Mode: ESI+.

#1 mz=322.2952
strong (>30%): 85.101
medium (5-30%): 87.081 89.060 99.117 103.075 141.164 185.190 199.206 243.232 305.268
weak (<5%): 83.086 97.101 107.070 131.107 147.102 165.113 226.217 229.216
By mass alone: 103.075 C5H11O2+, 99.117 C7H15+, 89.060 C4H9O2+, 87.081 C5H11O+, 85.101 C6H13+. Retention time: 10.6 min.

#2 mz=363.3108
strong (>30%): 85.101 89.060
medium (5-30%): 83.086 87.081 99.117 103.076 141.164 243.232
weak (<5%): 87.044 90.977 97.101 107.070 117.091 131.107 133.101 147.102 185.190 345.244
By mass alone: 141.164 C10H21+, 103.076 C5H11O2+, 99.117 C7H15+, 89.060 C4H9O2+, 87.081 C5H11O+, 85.101 C6H13+, 83.086 C6H11+. Retention time: 10.9 min.

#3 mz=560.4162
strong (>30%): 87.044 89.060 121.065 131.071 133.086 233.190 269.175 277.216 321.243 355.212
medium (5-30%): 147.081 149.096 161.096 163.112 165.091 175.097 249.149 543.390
By mass alone: 163.112 C11H15O+, 149.096 C10H13O+, 133.086 C6H13O3+, 131.071 C6H11O3+, 121.065 C8H9O+, 89.060 C4H9O2+, 87.044 C4H7O2+. Retention time: 10.7 min.

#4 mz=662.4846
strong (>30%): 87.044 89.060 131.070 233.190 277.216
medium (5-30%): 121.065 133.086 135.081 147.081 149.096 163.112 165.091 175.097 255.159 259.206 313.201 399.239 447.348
By mass alone: 163.112 C11H15O+, 149.096 C10H13O+, 135.081 C9H11O+, 133.086 C6H13O3+, 131.070 C6H11O3+, 121.065 C8H9O+, 89.060 C4H9O2+, 87.044 C4H7O2+. Retention time: 10.8 min.

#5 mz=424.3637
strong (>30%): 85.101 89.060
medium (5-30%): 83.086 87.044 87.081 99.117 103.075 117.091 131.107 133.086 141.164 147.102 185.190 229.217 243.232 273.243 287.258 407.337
By mass alone: 147.102 C7H15O3+, 141.164 C10H21+, 133.086 C6H13O3+, 131.107 C7H15O2+, 117.091 C6H13O2+, 103.075 C5H11O2+, 99.117 C7H15+, 89.060 C4H9O2+, 87.081 C5H11O+, 87.044 C4H7O2+, 85.101 C6H13+, 83.086 C6H11+. Retention time: 10.8 min.

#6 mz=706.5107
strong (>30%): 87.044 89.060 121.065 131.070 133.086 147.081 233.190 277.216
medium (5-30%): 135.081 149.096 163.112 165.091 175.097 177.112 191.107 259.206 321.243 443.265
By mass alone: 163.112 C11H15O+, 149.096 C10H13O+, 135.081 C9H11O+, 133.086 C6H13O3+, 131.070 C6H11O3+, 121.065 C8H9O+, 89.060 C4H9O2+, 87.044 C4H7O2+. Retention time: 10.8 min.

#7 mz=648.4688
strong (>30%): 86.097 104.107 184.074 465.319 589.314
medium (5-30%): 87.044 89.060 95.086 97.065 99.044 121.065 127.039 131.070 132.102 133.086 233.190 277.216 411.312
By mass alone: 133.086 C6H13O3+, 132.102 C6H14NO2+, 131.070 C6H11O3+, 127.039 C6H7O3+, 121.065 C8H9O+, 104.107 C5H14NO+, 99.044 C5H7O2+, 97.065 C6H9O+, 95.086 C7H11+, 89.060 C4H9O2+, 87.044 C4H7O2+, 86.097 C5H12N+. Retention time: 10.7 min.

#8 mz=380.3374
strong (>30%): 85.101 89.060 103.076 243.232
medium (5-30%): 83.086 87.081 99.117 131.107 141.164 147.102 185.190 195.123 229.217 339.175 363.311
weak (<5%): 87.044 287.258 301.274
By mass alone: 147.102 C7H15O3+, 141.164 C10H21+, 131.107 C7H15O2+, 103.076 C5H11O2+, 99.117 C7H15+, 89.060 C4H9O2+, 87.081 C5H11O+, 85.101 C6H13+, 83.086 C6H11+. Retention time: 10.9 min.

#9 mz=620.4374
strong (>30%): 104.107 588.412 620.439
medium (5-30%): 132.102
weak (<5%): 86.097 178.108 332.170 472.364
By mass alone: 132.102 C6H14NO2+, 104.107 C5H14NO+. Retention time: 10.8 min.

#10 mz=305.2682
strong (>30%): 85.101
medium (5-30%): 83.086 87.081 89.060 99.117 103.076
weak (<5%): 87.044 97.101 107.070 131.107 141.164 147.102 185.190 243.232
By mass alone: 103.076 C5H11O2+, 99.117 C7H15+, 89.060 C4H9O2+, 87.081 C5H11O+, 85.101 C6H13+, 83.086 C6H11+. Retention time: 10.6 min.

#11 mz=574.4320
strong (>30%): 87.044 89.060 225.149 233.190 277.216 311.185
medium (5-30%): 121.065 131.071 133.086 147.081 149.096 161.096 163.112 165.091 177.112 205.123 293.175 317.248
By mass alone: 163.112 C11H15O+, 149.096 C10H13O+, 133.086 C6H13O3+, 131.071 C6H11O3+, 121.065 C8H9O+, 89.060 C4H9O2+, 87.044 C4H7O2+. Retention time: 10.9 min.

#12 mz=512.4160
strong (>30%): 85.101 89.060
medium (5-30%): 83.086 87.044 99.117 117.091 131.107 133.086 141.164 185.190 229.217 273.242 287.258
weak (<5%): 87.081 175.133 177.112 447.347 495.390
By mass alone: 141.164 C10H21+, 133.086 C6H13O3+, 131.107 C7H15O2+, 117.091 C6H13O2+, 99.117 C7H15+, 89.060 C4H9O2+, 87.044 C4H7O2+, 85.101 C6H13+, 83.086 C6H11+. Retention time: 10.7 min.

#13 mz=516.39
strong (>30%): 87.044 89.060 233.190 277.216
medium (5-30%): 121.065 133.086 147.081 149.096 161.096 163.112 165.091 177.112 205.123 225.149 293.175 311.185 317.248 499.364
By mass alone: 163.112 C11H15O+, 149.096 C10H13O+, 133.086 C6H13O3+, 121.065 C8H9O+, 89.060 C4H9O2+, 87.044 C4H7O2+. Retention time: 10.7 min.

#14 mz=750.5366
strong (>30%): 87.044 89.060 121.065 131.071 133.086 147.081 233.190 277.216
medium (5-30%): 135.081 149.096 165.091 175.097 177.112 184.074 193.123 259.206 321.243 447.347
By mass alone: 149.096 C10H13O+, 135.081 C9H11O+, 133.086 C6H13O3+, 131.071 C6H11O3+, 121.065 C8H9O+, 89.060 C4H9O2+, 87.044 C4H7O2+. Retention time: 10.8 min.

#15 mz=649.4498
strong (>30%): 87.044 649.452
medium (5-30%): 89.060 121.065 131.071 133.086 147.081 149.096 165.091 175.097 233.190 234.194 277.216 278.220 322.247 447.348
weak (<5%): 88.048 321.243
By mass alone: 149.096 C10H13O+, 133.086 C6H13O3+, 131.071 C6H11O3+, 121.065 C8H9O+, 89.060 C4H9O2+, 87.044 C4H7O2+. Retention time: 10.6 min.

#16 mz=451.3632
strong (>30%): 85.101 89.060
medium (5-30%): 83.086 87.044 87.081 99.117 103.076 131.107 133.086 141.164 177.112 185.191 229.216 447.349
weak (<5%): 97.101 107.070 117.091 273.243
By mass alone: 141.164 C10H21+, 133.086 C6H13O3+, 131.107 C7H15O2+, 103.076 C5H11O2+, 99.117 C7H15+, 89.060 C4H9O2+, 87.081 C5H11O+, 87.044 C4H7O2+, 85.101 C6H13+, 83.086 C6H11+. Retention time: 10.8 min.

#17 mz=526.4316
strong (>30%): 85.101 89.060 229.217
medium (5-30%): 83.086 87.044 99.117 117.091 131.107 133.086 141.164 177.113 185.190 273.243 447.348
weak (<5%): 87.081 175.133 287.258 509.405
By mass alone: 141.164 C10H21+, 133.086 C6H13O3+, 131.107 C7H15O2+, 117.091 C6H13O2+, 99.117 C7H15+, 89.060 C4H9O2+, 87.044 C4H7O2+, 85.101 C6H13+, 83.086 C6H11+. Retention time: 10.9 min.

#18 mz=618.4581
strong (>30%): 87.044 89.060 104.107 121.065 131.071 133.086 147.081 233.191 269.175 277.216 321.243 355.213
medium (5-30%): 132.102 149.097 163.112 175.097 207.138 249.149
By mass alone: 163.112 C11H15O+, 149.097 C10H13O+, 133.086 C6H13O3+, 132.102 C6H14NO2+, 131.071 C6H11O3+, 121.065 C8H9O+, 104.107 C5H14NO+, 89.060 C4H9O2+, 87.044 C4H7O2+. Retention time: 10.9 min.

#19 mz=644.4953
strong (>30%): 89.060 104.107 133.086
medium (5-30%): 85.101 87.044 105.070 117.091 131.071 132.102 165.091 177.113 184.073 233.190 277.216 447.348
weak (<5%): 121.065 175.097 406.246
By mass alone: 133.086 C6H13O3+, 132.102 C6H14NO2+, 131.071 C6H11O3+, 117.091 C6H13O2+, 105.070 C8H9+, 104.107 C5H14NO+, 89.060 C4H9O2+, 87.044 C4H7O2+, 85.101 C6H13+. Retention time: 10.8 min.

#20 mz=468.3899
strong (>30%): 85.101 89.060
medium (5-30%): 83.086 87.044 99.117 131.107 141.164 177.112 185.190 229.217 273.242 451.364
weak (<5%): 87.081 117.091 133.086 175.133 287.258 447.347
By mass alone: 141.164 C10H21+, 131.107 C7H15O2+, 99.117 C7H15+, 89.060 C4H9O2+, 87.044 C4H7O2+, 85.101 C6H13+, 83.086 C6H11+. Retention time: 10.8 min.

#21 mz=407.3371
strong (>30%): 85.101 89.060
medium (5-30%): 83.086 87.044 87.081 99.117 103.076 131.107 133.086 141.164 147.102 185.190 229.217 243.232
weak (<5%): 107.071 117.091 265.180 287.259
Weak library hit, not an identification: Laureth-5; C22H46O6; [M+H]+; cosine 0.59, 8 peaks. By mass alone: 147.102 C7H15O3+, 141.164 C10H21+, 133.086 C6H13O3+, 131.107 C7H15O2+, 103.076 C5H11O2+, 99.117 C7H15+, 89.060 C4H9O2+, 87.081 C5H11O+, 87.044 C4H7O2+, 85.101 C6H13+, 83.086 C6H11+. Retention time: 10.8 min.

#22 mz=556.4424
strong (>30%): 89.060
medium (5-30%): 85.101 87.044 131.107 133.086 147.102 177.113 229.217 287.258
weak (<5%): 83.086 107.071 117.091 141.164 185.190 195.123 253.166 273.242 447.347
By mass alone: 147.102 C7H15O3+, 133.086 C6H13O3+, 131.107 C7H15O2+, 89.060 C4H9O2+, 87.044 C4H7O2+, 85.101 C6H13+. Retention time: 10.7 min.

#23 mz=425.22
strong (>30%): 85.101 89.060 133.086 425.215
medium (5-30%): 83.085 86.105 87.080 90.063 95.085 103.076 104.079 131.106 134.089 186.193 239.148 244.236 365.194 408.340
By mass alone: 133.086 C6H13O3+, 103.076 C5H11O2+, 95.085 C7H11+, 89.060 C4H9O2+, 87.080 C5H11O+, 85.101 C6H13+, 83.085 C6H11+. Retention time: 10.8 min.

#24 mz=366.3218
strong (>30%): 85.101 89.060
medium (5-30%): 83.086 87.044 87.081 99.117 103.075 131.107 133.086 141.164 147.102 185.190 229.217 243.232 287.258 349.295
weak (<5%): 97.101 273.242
By mass alone: 147.102 C7H15O3+, 141.164 C10H21+, 133.086 C6H13O3+, 131.107 C7H15O2+, 103.075 C5H11O2+, 99.117 C7H15+, 89.060 C4H9O2+, 87.081 C5H11O+, 87.044 C4H7O2+, 85.101 C6H13+, 83.086 C6H11+. Retention time: 10.6 min.

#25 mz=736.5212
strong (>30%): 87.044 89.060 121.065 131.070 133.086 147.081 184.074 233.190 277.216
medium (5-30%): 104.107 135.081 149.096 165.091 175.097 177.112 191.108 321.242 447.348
By mass alone: 149.096 C10H13O+, 135.081 C9H11O+, 133.086 C6H13O3+, 131.070 C6H11O3+, 121.065 C8H9O+, 104.107 C5H14NO+, 89.060 C4H9O2+, 87.044 C4H7O2+. Retention time: 10.6 min.

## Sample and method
Source given for the study: Pseudonitzschia
Acquired on: Q-Exactive
Preparation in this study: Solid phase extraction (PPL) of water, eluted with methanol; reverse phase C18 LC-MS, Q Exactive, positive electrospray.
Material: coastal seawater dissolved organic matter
Extract: unfiltered
Setting: coastal seawater site
Study: Pseudonitzschia Metabolomes
